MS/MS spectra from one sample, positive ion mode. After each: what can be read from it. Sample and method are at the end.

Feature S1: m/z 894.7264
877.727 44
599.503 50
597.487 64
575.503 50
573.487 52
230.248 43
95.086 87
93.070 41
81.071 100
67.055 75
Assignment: Low-mass fragments fit 95.086 C7H11+, 93.070 C7H9+, 81.071 C6H9+, 67.055 C5H7+. Collision energy 25.

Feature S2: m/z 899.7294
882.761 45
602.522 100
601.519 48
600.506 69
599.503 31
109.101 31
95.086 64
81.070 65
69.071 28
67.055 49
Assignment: Low-mass fragments fit 109.101 C8H13+, 95.086 C7H11+, 81.070 C6H9+, 69.071 C5H9+, 67.055 C5H7+. Collision energy 25.

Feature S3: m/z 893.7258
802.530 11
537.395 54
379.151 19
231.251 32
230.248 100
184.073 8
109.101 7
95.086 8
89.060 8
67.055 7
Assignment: Low-mass fragments fit 109.101 C8H13+, 95.086 C7H11+, 89.060 C4H9O2+, 67.055 C5H7+. Collision energy 25.

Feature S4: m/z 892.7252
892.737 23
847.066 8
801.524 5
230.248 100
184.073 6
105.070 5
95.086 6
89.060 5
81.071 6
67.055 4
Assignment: Low-mass fragments fit 95.086 C7H11+, 81.071 C6H9+. Collision energy 25.

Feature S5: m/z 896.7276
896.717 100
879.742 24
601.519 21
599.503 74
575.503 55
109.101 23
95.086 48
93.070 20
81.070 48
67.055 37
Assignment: Low-mass fragments fit 109.101 C8H13+, 95.086 C7H11+, 93.070 C7H9+, 81.070 C6H9+, 67.055 C5H7+. Collision energy 25.

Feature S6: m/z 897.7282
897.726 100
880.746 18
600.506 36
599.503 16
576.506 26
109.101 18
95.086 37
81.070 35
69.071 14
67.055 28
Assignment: Low-mass fragments fit 109.101 C8H13+, 95.086 C7H11+, 81.070 C6H9+, 69.071 C5H9+, 67.055 C5H7+. Collision energy 25.

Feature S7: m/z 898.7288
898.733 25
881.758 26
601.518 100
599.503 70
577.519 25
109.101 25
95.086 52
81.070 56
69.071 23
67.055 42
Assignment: Low-mass fragments fit 95.086 C7H11+, 81.070 C6H9+, 69.071 C5H9+, 67.055 C5H7+. Collision energy 25.

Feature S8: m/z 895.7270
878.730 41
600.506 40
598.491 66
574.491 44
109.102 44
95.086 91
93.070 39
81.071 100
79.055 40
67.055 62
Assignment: Low-mass fragments fit 109.102 C8H13+, 95.086 C7H11+, 93.070 C7H9+, 81.071 C6H9+, 79.055 C6H7+, 67.055 C5H7+. Collision energy 25.

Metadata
Organism: Mus musculus
Mass spectrometer: Thermo Q Exactive Plus Orbitrap
Dose: 100 mg/kg body weight weekly
Treatment: 500 nm polystyrene microplastic
Material: liver
Time: 12 weeks
Sample metadata: condition: 500 nm; chromatography: None (Direct infusion)
Project: Investigation of Hepatic Lipid Alterations Following and Nanoplastic-Ingestion
Repository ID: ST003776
